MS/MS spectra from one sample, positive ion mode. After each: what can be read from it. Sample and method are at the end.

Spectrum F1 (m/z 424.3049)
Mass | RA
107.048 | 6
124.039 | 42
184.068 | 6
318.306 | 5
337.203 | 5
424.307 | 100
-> Ion formula probably C24H42NO5+. Estimated probability 0.73. Retention time: 6.8 min.
Peak formulas, by exact mass: 424.307 = C24H42NO5+ precursor; 124.039 = C6H6NO2+; 107.048 = C7H7O+

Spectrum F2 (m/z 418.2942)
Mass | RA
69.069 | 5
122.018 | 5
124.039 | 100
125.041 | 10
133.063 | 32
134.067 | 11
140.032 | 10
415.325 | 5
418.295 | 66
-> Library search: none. Formula candidates: C22H44NO4S+, score 0.11. By mass alone: 69.069 C5H9+. Retention time: 6.9 min.

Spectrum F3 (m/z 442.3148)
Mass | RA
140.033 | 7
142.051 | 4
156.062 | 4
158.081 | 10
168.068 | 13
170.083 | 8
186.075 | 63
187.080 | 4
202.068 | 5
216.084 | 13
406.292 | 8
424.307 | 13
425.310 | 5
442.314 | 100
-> Ion formula probably C24H44NO6+. Estimated probability 0.78. Retention time: 6.9 min.
Peak formulas, by exact mass: 442.314 = C24H44NO6+ precursor; 424.307 = C24H42NO5+ (H2O lost); 406.292 = C24H40NO4+ (2 H2O lost); 216.084 = C9H14NO5+; 202.068 = C8H12NO5+; 186.075 = C8H12NO4+; 158.081 = C7H12NO3+; 140.033 = C6H6NO3+

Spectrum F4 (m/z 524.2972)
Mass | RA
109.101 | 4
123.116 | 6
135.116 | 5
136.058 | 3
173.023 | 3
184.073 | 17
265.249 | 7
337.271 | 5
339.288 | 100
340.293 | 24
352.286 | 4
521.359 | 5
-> Tentatively the lipid LPS 18:1 (C24H46NO9P, [M+H]+). Estimated probability 0.64. Retention time: 6.9 min.
Peak formulas, by exact mass: 339.288 = C21H39O3+; 337.271 = C21H37O3+; 184.073 = C5H15NO4P+; 135.116 = C10H15+; 123.116 = C9H15+

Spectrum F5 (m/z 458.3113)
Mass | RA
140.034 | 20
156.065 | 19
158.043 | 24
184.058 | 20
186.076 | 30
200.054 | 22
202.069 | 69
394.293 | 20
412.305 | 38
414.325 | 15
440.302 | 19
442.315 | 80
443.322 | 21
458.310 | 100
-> Ion formula probably C24H44NO7+. Estimated probability 0.87. Retention time: 7.0 min.
Peak formulas, by exact mass: 458.310 = C24H44NO7+ precursor; 440.302 = C24H42NO6+ (H2O lost); 412.305 = C23H42NO5+ (CH2O2 lost); 394.293 = C23H40NO4+ (CH2O2 + H2O lost); 202.069 = C8H12NO5+; 200.054 = C8H10NO5+; 186.076 = C8H12NO4+; 184.058 = C8H10NO4+; 158.043 = C6H8NO4+; 156.065 = C7H10NO3+; 140.034 = C6H6NO3+

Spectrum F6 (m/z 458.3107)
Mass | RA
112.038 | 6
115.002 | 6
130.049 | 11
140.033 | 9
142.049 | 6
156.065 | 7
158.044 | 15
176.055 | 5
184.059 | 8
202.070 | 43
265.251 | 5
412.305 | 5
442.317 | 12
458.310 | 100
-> Ion formula probably C24H44NO7+. Estimated probability 0.87. Retention time: 7.0 min.
Peak formulas, by exact mass: 458.310 = C24H44NO7+ precursor; 412.305 = C23H42NO5+ (CH2O2 lost); 265.251 = C18H33O+; 202.070 = C8H12NO5+; 184.059 = C8H10NO4+; 176.055 = C6H10NO5+; 158.044 = C6H8NO4+; 156.065 = C7H10NO3+; 142.049 = C6H8NO3+; 140.033 = C6H6NO3+; 130.049 = C5H8NO3+; 115.002 = C4H3O4+; 112.038 = C5H6NO2+

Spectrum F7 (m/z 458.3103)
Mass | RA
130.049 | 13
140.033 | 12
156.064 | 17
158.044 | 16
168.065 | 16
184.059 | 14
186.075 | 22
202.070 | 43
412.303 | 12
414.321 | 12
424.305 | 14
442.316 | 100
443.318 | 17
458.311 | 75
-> Ion formula probably C24H44NO7+. Estimated probability 0.87. Retention time: 7.0 min.
Peak formulas, by exact mass: 458.311 = C24H44NO7+ precursor; 414.321 = C23H44NO5+ (CO2 lost); 412.303 = C23H42NO5+ (CH2O2 lost); 202.070 = C8H12NO5+; 186.075 = C8H12NO4+; 184.059 = C8H10NO4+; 168.065 = C8H10NO3+; 158.044 = C6H8NO4+; 156.064 = C7H10NO3+; 140.033 = C6H6NO3+; 130.049 = C5H8NO3+

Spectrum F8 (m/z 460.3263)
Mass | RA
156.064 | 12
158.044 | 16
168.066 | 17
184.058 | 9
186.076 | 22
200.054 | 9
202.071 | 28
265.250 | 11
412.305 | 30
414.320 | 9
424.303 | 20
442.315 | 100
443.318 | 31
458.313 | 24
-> Ion formula probably C24H46NO7+. Estimated probability 0.62. Retention time: 7.1 min.
Peak formulas, by exact mass: 442.315 = C24H44NO6+ (H2O lost); 424.303 = C24H42NO5+ (2 H2O lost); 414.320 = C23H44NO5+ (CH2O2 lost); 412.305 = C23H42NO5+ (CH4O2 lost); 265.250 = C18H33O+; 202.071 = C8H12NO5+; 200.054 = C8H10NO5+; 186.076 = C8H12NO4+; 184.058 = C8H10NO4+; 168.066 = C8H10NO3+; 158.044 = C6H8NO4+; 156.064 = C7H10NO3+

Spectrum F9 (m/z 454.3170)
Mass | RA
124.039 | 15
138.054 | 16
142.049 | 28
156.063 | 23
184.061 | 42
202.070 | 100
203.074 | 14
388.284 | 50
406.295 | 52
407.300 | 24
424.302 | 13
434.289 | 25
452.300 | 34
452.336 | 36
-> Ion formula probably C25H44NO6+. A better scan would help confirm this. Estimated probability 0.78. Retention time: 7.5 min.
Peak formulas, by exact mass: 424.302 = C24H42NO5+ (CH2O lost); 406.295 = C24H40NO4+ (CH4O2 lost); 388.284 = C24H38NO3+ (CH6O3 lost); 202.070 = C8H12NO5+; 184.061 = C8H10NO4+; 142.049 = C6H8NO3+; 138.054 = C7H8NO2+; 124.039 = C6H6NO2+

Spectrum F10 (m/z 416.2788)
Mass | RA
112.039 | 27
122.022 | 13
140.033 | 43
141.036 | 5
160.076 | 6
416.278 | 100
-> Ion formula probably C23H39NNaO4+. Another ion of the same compound would help confirm this. Estimated probability 0.75. Retention time: 7.6 min.
Peak formulas, by exact mass: 416.278 = C23H39NNaO4+ precursor; 160.076 = C10H10NO+; 140.033 = C6H6NO3+; 122.022 = C6H4NO2+; 112.039 = C5H6NO2+

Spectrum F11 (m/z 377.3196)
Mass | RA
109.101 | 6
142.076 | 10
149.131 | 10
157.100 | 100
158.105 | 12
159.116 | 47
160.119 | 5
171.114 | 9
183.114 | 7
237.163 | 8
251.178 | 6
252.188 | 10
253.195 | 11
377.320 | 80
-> Ion formula probably C28H41+. Estimated probability 0.75. Retention time: 8.0 min.
Peak formulas, by exact mass: 377.320 = C28H41+ precursor; 253.195 = C19H25+; 251.178 = C19H23+; 237.163 = C18H21+; 159.116 = C12H15+; 157.100 = C12H13+; 149.131 = C11H17+; 109.101 = C8H13+

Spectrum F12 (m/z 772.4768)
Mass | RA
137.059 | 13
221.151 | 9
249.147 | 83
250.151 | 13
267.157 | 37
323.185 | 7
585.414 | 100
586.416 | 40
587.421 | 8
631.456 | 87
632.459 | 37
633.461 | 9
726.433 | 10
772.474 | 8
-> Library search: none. No confident formula. Losses from the precursor: C2H6O to 726.433, C2H8NO4P to 631.456. Retention time: 8.5 min.

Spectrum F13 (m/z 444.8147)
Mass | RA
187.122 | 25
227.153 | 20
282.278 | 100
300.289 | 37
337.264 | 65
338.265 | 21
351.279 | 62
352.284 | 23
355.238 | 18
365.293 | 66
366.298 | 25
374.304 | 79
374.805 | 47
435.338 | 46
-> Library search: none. No confident formula. Retention time: 8.8 min.

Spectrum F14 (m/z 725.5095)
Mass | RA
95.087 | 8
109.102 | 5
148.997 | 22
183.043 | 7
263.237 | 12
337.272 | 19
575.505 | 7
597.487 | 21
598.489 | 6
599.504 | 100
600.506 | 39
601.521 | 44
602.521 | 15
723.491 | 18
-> Likely formula C41H73O8P ([M+H]+, ion C41H74O8P+). Estimated probability 0.94. Retention time: 9.0 min.
Peak formulas, by exact mass: 601.521 = C39H69O4+; 599.504 = C39H67O4+; 575.505 = C37H67O4+; 337.272 = C21H37O3+; 263.237 = C18H31O+; 183.043 = C12H7O2+; 109.102 = C8H13+; 95.087 = C7H11+
Candidates for C41H73O8P [M+H]+, with the chance of each: CCCCCC=CCC=CCCCCCCCC(=O)OCC(COP(=O)(O)OCC)OC(=O)CCCCCCCC=CCC=CCCCCC: 0.30; CCC=CCC=CCC=CCCCCCCCCCC(=O)OC(COC(=O)CCCCCCCC=CCCCCCC)COP(=O)(O)OCC: 0.09; not listed: 0.61

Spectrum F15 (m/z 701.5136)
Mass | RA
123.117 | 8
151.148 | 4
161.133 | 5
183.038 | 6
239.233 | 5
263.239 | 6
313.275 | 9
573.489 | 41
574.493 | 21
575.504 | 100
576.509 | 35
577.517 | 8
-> Tentatively 1-palmitoyl-2-linoleoyl-glycero-3-phosphoethanol, CCCCCC=CCC=CCCCCCCCC(=O)OC(COC(=O)CCCCCCCCCCCCCCC)COP(=O)(O)OCC or a related isomer (C39H73O8P, [M+H]+). Likely class: Glycerophospholipids. Estimated probability 0.54. Retention time: 9.0 min.
Peak formulas, by exact mass: 577.517 = C37H69O4+; 575.504 = C37H67O4+; 573.489 = C37H65O4+; 313.275 = C19H37O3+; 161.133 = C12H17+; 123.117 = C9H15+
Candidates for C39H73O8P [M+H]+, with the chance of each: 1-palmitoyl-2-linoleoyl-glycero-3-phosphoethanol, CCCCCC=CCC=CCCCCCCCC(=O)OC(COC(=O)CCCCCCCCCCCCCCC)COP(=O)(O)OCC: 0.54; CCCCCC=CCC=CCCCCCCCC(=O)OCC(COP(=O)(O)OCC)OC(=O)CCCCCCCCCCCCCCC: 0.13; CCCCCC=CCC=CCCCCCCCC(=O)OC(COC(=O)C(C)CCCCCCCCCCCCC)COP(=O)(O)OCC: 0.03; not listed: 0.30

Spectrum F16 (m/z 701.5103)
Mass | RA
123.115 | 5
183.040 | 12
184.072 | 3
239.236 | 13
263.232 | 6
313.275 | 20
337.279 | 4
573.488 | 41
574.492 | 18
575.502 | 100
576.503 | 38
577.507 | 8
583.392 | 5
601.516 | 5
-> Tentatively 1-palmitoyl-2-linoleoyl-glycero-3-phosphoethanol, CCCCCC=CCC=CCCCCCCCC(=O)OC(COC(=O)CCCCCCCCCCCCCCC)COP(=O)(O)OCC or a related isomer (C39H73O8P, [M+H]+). Likely class: Glycerophospholipids. Estimated probability 0.55. Retention time: 9.1 min.
Peak formulas, by exact mass: 601.516 = C39H69O4+ (H5O4P lost); 575.502 = C37H67O4+; 573.488 = C37H65O4+; 313.275 = C19H37O3+; 239.236 = C16H31O+; 183.040 = C5H12O5P+
Candidates for C39H73O8P [M+H]+, with the chance of each: 1-palmitoyl-2-linoleoyl-glycero-3-phosphoethanol, CCCCCC=CCC=CCCCCCCCC(=O)OC(COC(=O)CCCCCCCCCCCCCCC)COP(=O)(O)OCC: 0.55; CCCCCC=CCC=CCCCCCCCC(=O)OCC(COP(=O)(O)OCC)OC(=O)CCCCCCCCCCCCCCC: 0.13; CCCCCC=CCC=CCCCCCCCC(=O)OC(COC(=O)C(C)CCCCCCCCCCCCC)COP(=O)(O)OCC: 0.03; not listed: 0.29

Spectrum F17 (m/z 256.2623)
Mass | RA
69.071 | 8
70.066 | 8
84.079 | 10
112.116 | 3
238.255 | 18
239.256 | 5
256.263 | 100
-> The ion is C16H34NO+. A better scan would help confirm this. Retention time: 9.2 min.

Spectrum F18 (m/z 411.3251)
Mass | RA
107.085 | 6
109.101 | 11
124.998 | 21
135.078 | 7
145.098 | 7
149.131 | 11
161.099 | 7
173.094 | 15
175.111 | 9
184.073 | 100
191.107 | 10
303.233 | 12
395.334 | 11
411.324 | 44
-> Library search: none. No confident formula. By mass alone: 109.101 C8H13+, 107.085 C8H11+. Retention time: 9.2 min.

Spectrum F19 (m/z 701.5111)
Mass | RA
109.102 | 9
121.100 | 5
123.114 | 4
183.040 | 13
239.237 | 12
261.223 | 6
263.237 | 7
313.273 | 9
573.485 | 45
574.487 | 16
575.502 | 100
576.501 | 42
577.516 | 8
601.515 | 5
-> Tentatively 1-palmitoyl-2-linoleoyl-glycero-3-phosphoethanol, CCCCCC=CCC=CCCCCCCCC(=O)OC(COC(=O)CCCCCCCCCCCCCCC)COP(=O)(O)OCC or a related isomer (C39H73O8P, [M+H]+). Likely class: Glycerophospholipids. Estimated probability 0.55. Retention time: 9.3 min.
Peak formulas, by exact mass: 601.515 = C39H69O4+ (H5O4P lost); 577.516 = C37H69O4+; 575.502 = C37H67O4+; 573.485 = C37H65O4+; 313.273 = C19H37O3+; 263.237 = C18H31O+; 239.237 = C16H31O+; 183.040 = C5H12O5P+; 121.100 = C9H13+; 109.102 = C8H13+
Candidates for C39H73O8P [M+H]+, with the chance of each: 1-palmitoyl-2-linoleoyl-glycero-3-phosphoethanol, CCCCCC=CCC=CCCCCCCCC(=O)OC(COC(=O)CCCCCCCCCCCCCCC)COP(=O)(O)OCC: 0.55; CCCCCC=CCC=CCCCCCCCC(=O)OCC(COP(=O)(O)OCC)OC(=O)CCCCCCCCCCCCCCC: 0.13; CCCCCC=CCC=CCCCCCCCC(=O)OC(COC(=O)C(C)CCCCCCCCCCCCC)COP(=O)(O)OCC: 0.03; not listed: 0.29

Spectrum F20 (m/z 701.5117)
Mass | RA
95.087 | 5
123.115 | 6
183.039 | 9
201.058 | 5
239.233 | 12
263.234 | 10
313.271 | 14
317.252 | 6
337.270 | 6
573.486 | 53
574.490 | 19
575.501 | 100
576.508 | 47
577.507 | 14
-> Tentatively 1-palmitoyl-2-linoleoyl-glycero-3-phosphoethanol, CCCCCC=CCC=CCCCCCCCC(=O)OC(COC(=O)CCCCCCCCCCCCCCC)COP(=O)(O)OCC or a related isomer (C39H73O8P, [M+H]+). Likely class: Glycerophospholipids. Estimated probability 0.55. Retention time: 9.4 min.
Peak formulas, by exact mass: 575.501 = C37H67O4+; 573.486 = C37H65O4+; 337.270 = C21H37O3+; 313.271 = C19H37O3+; 263.234 = C18H31O+
Candidates for C39H73O8P [M+H]+, with the chance of each: 1-palmitoyl-2-linoleoyl-glycero-3-phosphoethanol, CCCCCC=CCC=CCCCCCCCC(=O)OC(COC(=O)CCCCCCCCCCCCCCC)COP(=O)(O)OCC: 0.55; CCCCCC=CCC=CCCCCCCCC(=O)OCC(COP(=O)(O)OCC)OC(=O)CCCCCCCCCCCCCCC: 0.13; CCCCCC=CCC=CCCCCCCCC(=O)OC(COC(=O)C(C)CCCCCCCCCCCCC)COP(=O)(O)OCC: 0.03; not listed: 0.29

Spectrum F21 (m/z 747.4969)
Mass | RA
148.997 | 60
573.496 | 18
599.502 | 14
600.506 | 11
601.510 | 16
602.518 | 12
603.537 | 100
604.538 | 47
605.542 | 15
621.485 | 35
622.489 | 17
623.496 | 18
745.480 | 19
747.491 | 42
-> Likely formula C41H73O8P ([M+Na]+, ion C41H73NaO8P+). Likely class: Glycerophospholipids. Estimated probability 0.95. Retention time: 9.5 min.
Peak formulas, by exact mass: 747.491 = C41H73NaO8P+ precursor; 603.537 = C39H71O4+; 148.997 = C2H7NaO4P+
Candidates for C41H73O8P [M+Na]+, with the chance of each: CCCCCC=CCC=CCCCCCCCC(=O)OCC(COP(=O)(O)OCC)OC(=O)CCCCCCCC=CCC=CCCCCC: 0.30; CCCC=CCC=CCCCCCCCC(=O)OCC(COP(=O)(O)OCC)OC(=O)CCCCCCCCCC=CCC=CCCCCC: 0.12; CCC=CCC=CCC=CCC=CCCC(=O)OC(COC(=O)CCCCCCCCCCCCCCCCCCC)COP(=O)(O)OCC: 0.05; CCCCC=CCC=CCCCCCCCC(=O)OCC(COP(=O)(O)OCC)OC(=O)CCCCCCCC=CCC=CCCCCCC: 0.04; not listed: 0.49

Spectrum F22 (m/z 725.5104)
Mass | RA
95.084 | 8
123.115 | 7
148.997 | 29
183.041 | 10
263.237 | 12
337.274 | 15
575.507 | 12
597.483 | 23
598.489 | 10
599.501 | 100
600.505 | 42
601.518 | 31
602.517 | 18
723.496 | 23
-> Likely formula C41H73O8P ([M+H]+, ion C41H74O8P+). Estimated probability 0.95. Retention time: 9.5 min.
Peak formulas, by exact mass: 601.518 = C39H69O4+; 599.501 = C39H67O4+; 337.274 = C21H37O3+; 263.237 = C18H31O+; 183.041 = C5H12O5P+; 123.115 = C9H15+; 95.084 = C7H11+
Candidates for C41H73O8P [M+H]+, with the chance of each: CCCCCC=CCC=CCCCCCCCC(=O)OCC(COP(=O)(O)OCC)OC(=O)CCCCCCCC=CCC=CCCCCC: 0.30; CCC=CCC=CCC=CCCCCCCCCCC(=O)OC(COC(=O)CCCCCCCC=CCCCCCC)COP(=O)(O)OCC: 0.09; not listed: 0.61

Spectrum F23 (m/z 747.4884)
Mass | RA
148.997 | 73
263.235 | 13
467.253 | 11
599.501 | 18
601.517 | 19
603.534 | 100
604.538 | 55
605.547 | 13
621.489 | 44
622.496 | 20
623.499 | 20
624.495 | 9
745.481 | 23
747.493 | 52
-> Likely formula C41H73O8P ([M+Na]+, ion C41H73NaO8P+). Likely class: Glycerophospholipids. Estimated probability 0.96. Retention time: 9.6 min.
Peak formulas, by exact mass: 747.493 = C41H73NaO8P+ precursor; 623.499 = C39H68NaO4+; 605.547 = C39H73O4+; 148.997 = C2H7NaO4P+
Candidates for C41H73O8P [M+Na]+, with the chance of each: CCCCCC=CCC=CCCCCCCCC(=O)OCC(COP(=O)(O)OCC)OC(=O)CCCCCCCC=CCC=CCCCCC: 0.30; CCCC=CCC=CCCCCCCCC(=O)OCC(COP(=O)(O)OCC)OC(=O)CCCCCCCCCC=CCC=CCCCCC: 0.12; CCC=CCC=CCC=CCC=CCCC(=O)OC(COC(=O)CCCCCCCCCCCCCCCCCCC)COP(=O)(O)OCC: 0.05; CCCCC=CCC=CCCCCCCCC(=O)OCC(COP(=O)(O)OCC)OC(=O)CCCCCCCC=CCC=CCCCCCC: 0.04; not listed: 0.49

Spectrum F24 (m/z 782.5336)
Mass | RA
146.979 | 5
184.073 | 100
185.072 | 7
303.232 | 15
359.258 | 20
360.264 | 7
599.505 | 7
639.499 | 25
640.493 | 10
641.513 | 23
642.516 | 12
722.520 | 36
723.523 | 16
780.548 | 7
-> Ion formula probably C43H77NO9P+. Estimated probability 0.56. Retention time: 9.6 min.
Peak formulas, by exact mass: 642.516 = C37H73NO5P+; 641.513 = C41H69O5+; 599.505 = C39H67O4+; 359.258 = C23H35O3+; 303.232 = C20H31O2+; 184.073 = C5H15NO4P+

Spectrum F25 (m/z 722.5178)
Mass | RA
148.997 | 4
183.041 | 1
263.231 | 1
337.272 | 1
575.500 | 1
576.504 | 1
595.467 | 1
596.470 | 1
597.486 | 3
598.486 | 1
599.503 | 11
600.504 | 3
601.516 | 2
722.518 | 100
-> Probably HexCer 33:2;O3, C39H73NO9, as [M+Na]+. Another ion of the same compound would help confirm this. Estimated probability 0.87. Retention time: 9.6 min.
Peak formulas, by exact mass: 722.518 = C39H73NNaO9+ precursor; 601.516 = C37H70NaO4+; 599.503 = C37H68NaO4+; 597.486 = C37H66NaO4+

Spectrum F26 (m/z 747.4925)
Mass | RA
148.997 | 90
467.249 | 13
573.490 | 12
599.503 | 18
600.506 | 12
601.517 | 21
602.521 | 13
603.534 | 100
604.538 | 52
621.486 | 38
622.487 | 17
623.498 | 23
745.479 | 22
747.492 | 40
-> Likely formula C41H73O8P ([M+Na]+, ion C41H73NaO8P+). Likely class: Glycerophospholipids. Estimated probability 0.96. Retention time: 9.7 min.
Peak formulas, by exact mass: 747.492 = C41H73NaO8P+ precursor; 623.498 = C39H68NaO4+; 573.490 = C37H65O4+; 148.997 = C2H7NaO4P+
Candidates for C41H73O8P [M+Na]+, with the chance of each: CCCCCC=CCC=CCCCCCCCC(=O)OCC(COP(=O)(O)OCC)OC(=O)CCCCCCCC=CCC=CCCCCC: 0.30; CCCC=CCC=CCCCCCCCC(=O)OCC(COP(=O)(O)OCC)OC(=O)CCCCCCCCCC=CCC=CCCCCC: 0.12; CCC=CCC=CCC=CCC=CCCC(=O)OC(COC(=O)CCCCCCCCCCCCCCCCCCC)COP(=O)(O)OCC: 0.05; CCCCC=CCC=CCCCCCCCC(=O)OCC(COP(=O)(O)OCC)OC(=O)CCCCCCCC=CCC=CCCCCCC: 0.04; not listed: 0.49

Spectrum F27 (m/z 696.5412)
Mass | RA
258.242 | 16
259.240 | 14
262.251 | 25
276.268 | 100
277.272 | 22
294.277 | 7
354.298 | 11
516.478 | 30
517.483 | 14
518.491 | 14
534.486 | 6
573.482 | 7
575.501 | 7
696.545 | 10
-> Tentatively the lipid HexCer 34:3;O2 (C40H73NO8, [M+H]+). Estimated probability 0.57. Retention time: 9.9 min.
Peak formulas, by exact mass: 696.545 = C40H74NO8+ precursor; 575.501 = C37H67O4+; 573.482 = C37H65O4+; 534.486 = C34H64NO3+; 518.491 = C34H64NO2+; 516.478 = C34H62NO2+; 354.298 = C21H40NO3+; 294.277 = C19H36NO+; 276.268 = C19H34N+; 262.251 = C18H32N+; 259.240 = C19H31+; 258.242 = C15H32NO2+

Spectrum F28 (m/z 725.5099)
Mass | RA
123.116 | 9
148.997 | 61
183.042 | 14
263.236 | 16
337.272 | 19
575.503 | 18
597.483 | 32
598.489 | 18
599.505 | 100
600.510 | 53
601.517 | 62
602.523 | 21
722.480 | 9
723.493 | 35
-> Tentatively CCCCCC=CCC=CCCCCCCCC(=O)OCC(COP(=O)(O)OCC)OC(=O)CCCCCCCC=CCC=CCCCCC or a related isomer (C41H73O8P, [M+H]+). Likely class: Glycerophospholipids. Estimated probability 0.53. Retention time: 10.0 min.
Peak formulas, by exact mass: 601.517 = C39H69O4+; 599.505 = C39H67O4+; 575.503 = C37H67O4+; 337.272 = C21H37O3+; 263.236 = C18H31O+; 123.116 = C9H15+
Candidates for C41H73O8P [M+H]+, with the chance of each: CCCCCC=CCC=CCCCCCCCC(=O)OCC(COP(=O)(O)OCC)OC(=O)CCCCCCCC=CCC=CCCCCC: 0.53; CCC=CCC=CCC=CCCCCCCCCCC(=O)OC(COC(=O)CCCCCCCC=CCCCCCC)COP(=O)(O)OCC: 0.07; CCCCC=CCC=CCCCCCCCC(=O)OCC(COP(=O)(O)OCC)OC(=O)CCCCCCCC=CCC=CCCCCCC: 0.03; not listed: 0.37

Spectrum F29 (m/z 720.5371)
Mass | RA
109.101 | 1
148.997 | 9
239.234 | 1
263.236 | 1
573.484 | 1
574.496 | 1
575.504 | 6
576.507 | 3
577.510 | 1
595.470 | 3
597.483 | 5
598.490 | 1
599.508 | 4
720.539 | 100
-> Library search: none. No confident formula. By mass alone: 109.101 C8H13+. Retention time: 10.1 min.

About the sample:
Source given for the study: food metagenome
MS platform: maXis
This injection: material: food; method: C18 reverse phase, positive ESI, maXis Impact HD; extract: ethanol-water
Study: GFOP - Food - Plate1-26;28
